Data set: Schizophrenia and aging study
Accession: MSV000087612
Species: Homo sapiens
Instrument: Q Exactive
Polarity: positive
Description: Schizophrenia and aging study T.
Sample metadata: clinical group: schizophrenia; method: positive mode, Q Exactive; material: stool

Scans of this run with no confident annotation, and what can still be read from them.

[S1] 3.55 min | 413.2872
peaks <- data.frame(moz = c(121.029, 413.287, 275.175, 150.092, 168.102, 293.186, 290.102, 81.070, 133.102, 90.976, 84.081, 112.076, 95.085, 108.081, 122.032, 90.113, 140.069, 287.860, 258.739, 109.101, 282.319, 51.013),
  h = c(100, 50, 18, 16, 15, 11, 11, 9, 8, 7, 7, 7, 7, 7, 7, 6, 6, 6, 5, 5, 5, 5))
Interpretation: Low-mass fragments fit 168.102 C9H14NO2+, 150.092 C9H12NO+, 133.102 C10H13+, 112.076 C6H10NO+, 109.101 C8H13+, 108.081 C7H10N+, 95.085 C7H11+, 84.081 C5H10N+, 81.070 C6H9+.

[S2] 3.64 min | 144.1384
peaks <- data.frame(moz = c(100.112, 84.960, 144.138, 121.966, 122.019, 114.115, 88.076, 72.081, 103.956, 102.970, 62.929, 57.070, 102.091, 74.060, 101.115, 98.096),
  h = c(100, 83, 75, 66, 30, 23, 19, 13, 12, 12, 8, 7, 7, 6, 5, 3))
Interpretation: C8H18NO+; most likely C8H17NO as [M+H]+. No structure assigned. Much of the strong signal is not assigned to this ion.

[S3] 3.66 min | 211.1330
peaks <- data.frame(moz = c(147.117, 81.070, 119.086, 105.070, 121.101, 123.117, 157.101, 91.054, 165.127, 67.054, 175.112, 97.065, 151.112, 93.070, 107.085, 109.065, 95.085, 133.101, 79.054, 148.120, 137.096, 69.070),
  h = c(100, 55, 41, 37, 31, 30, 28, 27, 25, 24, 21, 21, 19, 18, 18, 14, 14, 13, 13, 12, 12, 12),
  annotation = c("C11H15+ (CH2O2 + H2O lost)", "C6H9+", "C9H11+ (C3H8O3 lost)", "C8H9+", "C9H13+ (C3H6O3 lost)", "C9H15+ (C3H4O3 lost)", "C12H13+ (3 H2O lost)", "C7H7+", "C11H17O+ (CH2O2 lost)", "C5H7+", "C12H15O+ (2 H2O lost)", "C6H9O+", "C10H15O+ (C2H4O2 lost)", "C7H9+", "C8H11+", "C7H9O+", "C7H11+", "C10H13+ (C2H6O3 lost)", "C6H7+", NA, "C9H13O+ (C3H6O2 lost)", "C5H9+"))
Interpretation: A weak lead: FA 12:2;O2, C12H20O4, [M+H-H2O]+. Estimated probability 0.50.

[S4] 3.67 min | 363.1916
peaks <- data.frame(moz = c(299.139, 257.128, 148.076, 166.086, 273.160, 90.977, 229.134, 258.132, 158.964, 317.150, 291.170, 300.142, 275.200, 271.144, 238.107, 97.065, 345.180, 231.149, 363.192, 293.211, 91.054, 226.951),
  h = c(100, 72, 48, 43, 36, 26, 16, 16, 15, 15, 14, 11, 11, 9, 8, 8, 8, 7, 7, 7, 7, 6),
  annotation = c("C17H19N2O3+ (C2H8O2 lost)", "C15H17N2O2+", "C9H10NO+", "C9H12NO2+", "C16H21N2O2+ (C3H6O3 lost)", NA, "C14H17N2O+", NA, NA, "C17H21N2O4+ (C2H6O lost)", "C16H23N2O3+ (C3H4O2 lost)", NA, "C18H27O2+ (CN2O3 lost)", "C16H19N2O2+ (C3H8O3 lost)", "C12H16NO4+", "C6H9O+", NA, "C14H19N2O+", "C19H27N2O5+ (precursor)", NA, "C7H7+", NA))
Interpretation: C19H27N2O5+; most likely C19H26N2O5 as [M+H]+. No structure assigned. Estimated probability 0.86.

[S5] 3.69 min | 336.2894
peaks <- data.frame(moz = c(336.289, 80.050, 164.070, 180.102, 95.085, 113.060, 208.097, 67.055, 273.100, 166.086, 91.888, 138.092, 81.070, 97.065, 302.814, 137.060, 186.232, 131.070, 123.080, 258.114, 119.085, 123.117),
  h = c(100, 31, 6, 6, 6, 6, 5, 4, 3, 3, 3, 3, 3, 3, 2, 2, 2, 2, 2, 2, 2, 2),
  annotation = c("C21H38NO2+ (precursor)", "C5H6N+", NA, "C10H14NO2+", "C7H11+", "C6H9O2+", NA, "C5H7+", NA, "C9H12NO2+", NA, "C8H12NO+", "C6H9+", "C6H9O+", NA, "C8H9O2+", NA, NA, "C8H11O+", NA, "C9H11+", "C9H15+"))
Interpretation: Ion formula probably C21H38NO2+. Estimated probability 0.82.
Structure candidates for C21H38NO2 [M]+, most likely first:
  OCC(O)CCCCCCCCCCCCCC[n+]1ccccc1 (in silico) 19%
  none of these 81%

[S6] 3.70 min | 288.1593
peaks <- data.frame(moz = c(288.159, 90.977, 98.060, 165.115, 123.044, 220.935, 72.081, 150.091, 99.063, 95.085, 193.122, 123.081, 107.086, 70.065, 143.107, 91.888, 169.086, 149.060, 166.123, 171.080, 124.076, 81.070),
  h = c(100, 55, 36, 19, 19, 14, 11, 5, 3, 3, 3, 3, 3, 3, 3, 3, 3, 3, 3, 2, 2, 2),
  annotation = c("C17H22NO3+ (precursor)", NA, "C5H8NO+", "C10H15NO+•", "C7H7O2+", NA, "C4H10N+", "C9H12NO+", NA, "C7H11+", "C12H17O2+ (C5H5NO lost)", "C8H11O+", "C8H11+", "C4H8N+", "C8H15O2+", NA, "C9H13O3+", "C9H9O2+", "C10H16NO+", "C12H11O+", "C7H10NO+", "C6H9+"))
Interpretation: C17H22NO3+; most likely C17H21NO3 as [M+H]+. No structure assigned. Estimated probability 0.81.
Structure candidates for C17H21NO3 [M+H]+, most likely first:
  O=C(C=CC=CCCc1ccc(O)c(O)c1)N1CCCC1 (in silico) 22%
  none of these 78%

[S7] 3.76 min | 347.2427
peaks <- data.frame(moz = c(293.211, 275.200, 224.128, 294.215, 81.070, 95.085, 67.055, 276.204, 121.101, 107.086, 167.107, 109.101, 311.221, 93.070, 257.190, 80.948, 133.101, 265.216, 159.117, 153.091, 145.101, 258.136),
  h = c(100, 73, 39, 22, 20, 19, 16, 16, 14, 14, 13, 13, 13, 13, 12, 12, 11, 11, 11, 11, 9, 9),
  annotation = c("C18H29O3+ (3 H2O lost)", "C18H27O2+ (H8O4 lost)", NA, NA, "C6H9+", "C7H11+", "C5H7+", NA, "C9H13+", "C8H11+", "C10H15O2+", "C8H13+", "C18H31O4+ (2 H2O lost)", "C7H9+", "C18H25O+ (H10O5 lost)", NA, "C10H13+", "C17H29O2+ (CH6O4 lost)", "C12H15+", "C9H13O2+", "C11H13+", NA))
Interpretation: C18H35O6+; most likely C18H34O6 as [M+H]+. No structure assigned. Estimated probability 0.98.
Structure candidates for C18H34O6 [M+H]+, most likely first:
  Phloionic acid, O=C(O)CCCCCCCC(O)C(O)CCCCCCCC(=O)O 30%
  none of these 70%

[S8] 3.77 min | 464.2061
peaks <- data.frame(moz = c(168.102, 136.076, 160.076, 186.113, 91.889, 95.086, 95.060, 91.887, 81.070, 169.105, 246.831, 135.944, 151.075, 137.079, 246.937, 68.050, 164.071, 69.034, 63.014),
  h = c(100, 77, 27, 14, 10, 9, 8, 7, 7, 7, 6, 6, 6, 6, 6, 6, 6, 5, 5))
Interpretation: Ranked ion formulas (unconfirmed): C27H30NO6+ (score 0.54, explains 65%); C19H34N3O8S+ (score 0.45, explains 72%). Top candidate: [M+H]+ of C27H29NO6. Under C27H30NO6+: fragments: 186.113 C9H16NO3+, 168.102 C9H14NO2+, 164.071 C9H10NO2+, 160.076 C10H10NO+, 151.075 C9H11O2+, 136.076 C8H10NO+, 95.086 C7H11+, 81.070 C6H9+, 69.034 C4H5O+, 68.050 C4H6N+.

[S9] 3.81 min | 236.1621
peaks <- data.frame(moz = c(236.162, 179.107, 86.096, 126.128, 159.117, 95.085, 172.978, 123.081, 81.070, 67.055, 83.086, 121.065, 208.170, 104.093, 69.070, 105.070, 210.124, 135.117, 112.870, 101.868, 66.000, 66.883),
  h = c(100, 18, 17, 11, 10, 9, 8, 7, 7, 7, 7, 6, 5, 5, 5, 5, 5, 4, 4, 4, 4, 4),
  annotation = c("C12H23NNaO2+ (precursor)", NA, "C5H12N+", "C8H16N+", "C12H15+ (H8NNaO2 lost)", "C7H11+", NA, "C8H11O+", "C6H9+", "C5H7+", "C6H11+", "C8H9O+", NA, NA, "C5H9+", "C8H9+", NA, "C10H15+", NA, NA, NA, NA))
Interpretation: The ion is C12H23NNaO2+. This ion alone may not settle the call. Estimated probability 0.96.

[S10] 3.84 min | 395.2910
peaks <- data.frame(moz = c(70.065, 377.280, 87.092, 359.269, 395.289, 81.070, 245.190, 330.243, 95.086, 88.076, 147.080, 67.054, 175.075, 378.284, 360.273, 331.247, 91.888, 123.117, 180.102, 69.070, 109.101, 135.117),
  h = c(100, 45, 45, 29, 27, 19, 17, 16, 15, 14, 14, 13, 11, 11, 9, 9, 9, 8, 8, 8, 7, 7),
  annotation = c("C4H8N+", "C22H37N2O3+ (H2O lost)", "C4H11N2+", "C22H35N2O2+ (2 H2O lost)", "C22H39N2O4+ (precursor)", "C6H9+", "C17H25O+", "C21H32NO2+ (CH7NO2 lost)", "C7H11+", "C4H10NO+", "C10H11O+", "C5H7+", "C11H11O2+", NA, NA, NA, NA, "C9H15+", "C10H14NO2+", "C5H9+", "C8H13+", "C10H15+"))
Interpretation: C22H39N2O4+; most likely C22H38N2O4 as [M+H]+. No structure assigned. Estimated probability 0.81.

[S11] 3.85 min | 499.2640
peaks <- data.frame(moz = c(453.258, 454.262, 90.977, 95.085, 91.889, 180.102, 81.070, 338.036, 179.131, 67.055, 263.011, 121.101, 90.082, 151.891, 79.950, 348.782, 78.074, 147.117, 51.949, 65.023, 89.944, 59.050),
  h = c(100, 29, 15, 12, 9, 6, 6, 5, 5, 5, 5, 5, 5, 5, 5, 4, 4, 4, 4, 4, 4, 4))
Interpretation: Losses from the precursor: CH2O2 to 453.258. Low-mass fragments fit 95.085 C7H11+, 81.070 C6H9+, 67.055 C5H7+.

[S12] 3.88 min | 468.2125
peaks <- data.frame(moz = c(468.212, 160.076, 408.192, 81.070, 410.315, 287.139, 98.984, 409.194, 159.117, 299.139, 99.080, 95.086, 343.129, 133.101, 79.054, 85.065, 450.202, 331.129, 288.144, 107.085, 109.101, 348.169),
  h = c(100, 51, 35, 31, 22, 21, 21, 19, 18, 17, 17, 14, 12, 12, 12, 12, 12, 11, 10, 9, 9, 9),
  annotation = c("C25H30N3O6+ (precursor)", "C10H10NO+", "C23H26N3O4+ (C2H4O2 lost)", "C6H9+", NA, "C16H19N2O3+", NA, NA, "C12H15+", "C17H19N2O3+", "C6H11O+", "C7H11+", "C18H19N2O5+", "C10H13+", "C6H7+", "C5H9O+", "C25H28N3O5+ (H2O lost)", "C17H19N2O5+", NA, "C8H11+", "C8H13+", "C18H24N2O5+•"))
Interpretation: Ion formula probably C25H30N3O6+. Estimated probability 0.80.

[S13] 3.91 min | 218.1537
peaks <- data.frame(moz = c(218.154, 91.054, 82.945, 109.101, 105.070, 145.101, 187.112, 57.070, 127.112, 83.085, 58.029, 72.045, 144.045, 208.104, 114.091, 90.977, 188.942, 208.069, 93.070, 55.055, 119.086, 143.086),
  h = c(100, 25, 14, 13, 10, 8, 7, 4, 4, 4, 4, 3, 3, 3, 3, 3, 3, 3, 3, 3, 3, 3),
  annotation = c("C14H20NO+ (precursor)", "C7H7+", NA, "C8H13+", "C8H9+", "C11H13+ (C3H7NO lost)", "C13H15O+ (CH5N lost)", "C4H9+", "C8H15O+ (C6H5N lost)", "C6H11+", "C2H4NO+", "C3H6NO+", NA, NA, "C6H12NO+", NA, NA, NA, "C7H9+", "C4H7+", "C9H11+ (C5H9NO lost)", "C11H11+ (C3H9NO lost)"))
Interpretation: C14H20NO+; most likely C14H19NO as [M+H]+. No structure assigned. Estimated probability 0.72.

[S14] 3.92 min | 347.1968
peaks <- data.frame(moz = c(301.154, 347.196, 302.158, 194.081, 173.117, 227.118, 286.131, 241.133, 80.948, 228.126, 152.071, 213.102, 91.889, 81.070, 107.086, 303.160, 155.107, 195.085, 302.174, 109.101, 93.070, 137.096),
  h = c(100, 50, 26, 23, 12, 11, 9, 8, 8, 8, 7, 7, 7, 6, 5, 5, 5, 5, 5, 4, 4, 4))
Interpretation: Ranked ion formulas (unconfirmed): C19H27N2O4+ (score 0.22, explains 77%). Losses from the precursor: C2H6O to 301.154. Low-mass fragments fit 173.117 C9H17O3+, 152.071 C8H10NO2+, 107.086 C8H11+, 81.070 C6H9+.

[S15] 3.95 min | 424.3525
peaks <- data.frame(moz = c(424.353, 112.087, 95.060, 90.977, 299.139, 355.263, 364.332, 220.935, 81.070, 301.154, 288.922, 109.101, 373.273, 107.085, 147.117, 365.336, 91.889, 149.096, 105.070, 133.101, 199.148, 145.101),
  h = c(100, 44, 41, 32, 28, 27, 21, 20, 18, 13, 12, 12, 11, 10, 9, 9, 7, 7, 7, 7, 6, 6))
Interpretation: Losses from the precursor: C2H4O2 to 364.332. Low-mass fragments fit 149.096 C10H13O+, 147.117 C11H15+, 145.101 C11H13+, 133.101 C10H13+, 112.087 C5H10N3+, 109.101 C8H13+, 107.085 C8H11+, 105.070 C8H9+, 95.060 C5H7N2+, 81.070 C6H9+.

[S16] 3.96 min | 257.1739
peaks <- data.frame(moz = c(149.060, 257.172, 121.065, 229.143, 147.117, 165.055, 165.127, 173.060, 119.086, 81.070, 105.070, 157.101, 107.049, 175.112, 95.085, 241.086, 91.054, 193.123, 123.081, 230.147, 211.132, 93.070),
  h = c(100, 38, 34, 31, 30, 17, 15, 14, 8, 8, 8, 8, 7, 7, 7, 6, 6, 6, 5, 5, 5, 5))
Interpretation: Ion formula probably C14H25O4+. This scan alone may not settle the call.

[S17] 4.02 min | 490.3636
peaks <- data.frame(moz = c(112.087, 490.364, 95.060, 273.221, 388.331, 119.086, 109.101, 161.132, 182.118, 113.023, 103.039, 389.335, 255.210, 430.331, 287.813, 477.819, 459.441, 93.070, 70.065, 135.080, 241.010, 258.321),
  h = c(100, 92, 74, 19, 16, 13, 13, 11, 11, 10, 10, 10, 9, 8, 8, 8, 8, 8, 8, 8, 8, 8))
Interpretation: Ranked ion formulas (unconfirmed): C28H48N3O4+ (score 0.43, explains 81%). Low-mass fragments fit 161.132 C12H17+, 135.080 C9H11O+, 119.086 C9H11+, 113.023 C5H5O3+, 112.087 C5H10N3+, 109.101 C8H13+, 103.039 C4H7O3+, 95.060 C5H7N2+, 93.070 C7H9+, 70.065 C4H8N+.

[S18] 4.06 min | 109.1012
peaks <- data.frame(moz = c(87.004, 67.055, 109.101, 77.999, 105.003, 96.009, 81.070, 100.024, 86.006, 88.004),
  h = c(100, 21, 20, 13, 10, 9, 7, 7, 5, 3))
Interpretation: The ion is C8H13+. This scan alone may not settle the call. Much of the strong signal is not assigned to this ion.

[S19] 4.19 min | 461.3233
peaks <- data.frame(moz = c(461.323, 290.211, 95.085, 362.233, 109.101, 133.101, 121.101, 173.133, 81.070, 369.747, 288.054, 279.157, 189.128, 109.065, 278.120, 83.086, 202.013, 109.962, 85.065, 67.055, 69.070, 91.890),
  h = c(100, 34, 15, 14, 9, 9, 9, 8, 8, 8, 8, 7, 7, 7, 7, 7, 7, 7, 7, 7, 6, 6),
  annotation = c("C26H46NaO5+ (precursor)", NA, "C7H11+", NA, "C8H13+", "C10H13+", "C9H13+", "C13H17+", "C6H9+", NA, NA, "C14H24NaO4+", "C13H17O+", "C7H9O+", NA, "C6H11+", NA, NA, "C5H9O+", "C5H7+", "C5H9+", NA))
Interpretation: The ion is C26H46NaO5+. This ion alone may not settle the call. Estimated probability 0.97.

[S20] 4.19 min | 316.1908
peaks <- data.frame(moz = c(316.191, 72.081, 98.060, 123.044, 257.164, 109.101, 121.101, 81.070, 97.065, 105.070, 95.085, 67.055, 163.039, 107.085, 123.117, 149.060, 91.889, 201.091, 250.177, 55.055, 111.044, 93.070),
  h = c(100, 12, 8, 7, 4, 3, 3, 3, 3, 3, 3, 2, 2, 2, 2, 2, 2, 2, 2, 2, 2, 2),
  annotation = c("C19H26NO3+ (precursor)", "C4H10N+", "C5H8NO+", "C7H7O2+", NA, "C8H13+", "C9H13+", "C6H9+", "C6H9O+", "C8H9+", "C7H11+", "C5H7+", "C9H7O3+", "C8H11+", "C9H15+", "C9H9O2+", NA, "C13H13O2+", NA, "C4H7+", "C6H7O2+", "C7H9+"))
Interpretation: Ion formula probably C19H26NO3+. Estimated probability 0.83.

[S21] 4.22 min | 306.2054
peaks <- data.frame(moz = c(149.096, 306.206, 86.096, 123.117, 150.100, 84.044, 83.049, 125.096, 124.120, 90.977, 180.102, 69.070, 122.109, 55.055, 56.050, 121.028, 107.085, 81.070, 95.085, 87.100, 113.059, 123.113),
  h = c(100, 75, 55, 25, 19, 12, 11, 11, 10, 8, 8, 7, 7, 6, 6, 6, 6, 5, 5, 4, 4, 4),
  annotation = c("C10H13O+", "C18H28NO3+ (precursor)", "C5H12N+", "C9H15+", NA, "C4H6NO+", "C5H7O+", "C8H13O+", NA, NA, "C10H14NO2+", "C5H9+", NA, "C4H7+", "C3H6N+", "C7H5O2+", "C8H11+", "C6H9+", "C7H11+", NA, NA, NA))
Interpretation: C18H28NO3+; most likely C18H27NO3 as [M+H]+. No structure assigned. This scan alone may not settle the call. Estimated probability 0.73.
Structure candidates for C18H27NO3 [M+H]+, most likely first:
  O=C(CCCCCCc1ccc(O)c(O)c1)N1CCCCC1 (in silico) 16%
  none of these 84%

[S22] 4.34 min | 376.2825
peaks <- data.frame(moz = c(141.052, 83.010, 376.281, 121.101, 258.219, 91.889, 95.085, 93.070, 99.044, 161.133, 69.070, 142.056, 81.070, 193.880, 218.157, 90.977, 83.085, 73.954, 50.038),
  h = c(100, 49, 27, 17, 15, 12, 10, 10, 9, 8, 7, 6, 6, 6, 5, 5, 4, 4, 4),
  annotation = c("C5H10NaO3+", "C2H4NaO2+", "C21H39NNaO3+ (precursor)", "C9H13+", "C16H29NNa+", NA, "C7H11+", "C7H9+", "C5H7O2+", "C12H17+", "C5H9+", NA, "C6H9+", NA, NA, NA, "C6H11+", NA, NA))
Interpretation: C21H39NNaO3+; most likely C21H39NO3 as [M+Na]+. No structure assigned. This ion alone may not settle the call. Estimated probability 0.83.
